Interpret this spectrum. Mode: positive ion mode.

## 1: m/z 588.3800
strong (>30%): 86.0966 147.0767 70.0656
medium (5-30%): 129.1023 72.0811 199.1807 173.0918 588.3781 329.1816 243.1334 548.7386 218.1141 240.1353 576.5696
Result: Ranked ion formulas (unconfirmed): C36H50N3O4+ (score 0.18, explains 79%). Small ions: 173.0918 C7H13N2O3+, 147.0767 C5H11N2O3+, 129.1023 C6H13N2O+, 86.0966 C5H12N+, 72.0811 C4H10N+, 70.0656 C4H8N+. It comes off at 36 s.

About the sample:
Organism: Mus musculus
Instrument: Q Exactive
Extract: methanol-water (1:1)
Method: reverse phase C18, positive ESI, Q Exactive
Material: caecum
Dataset: ABX 3D Mouse Plates 1-16
Tags: 3DMouse
Accession: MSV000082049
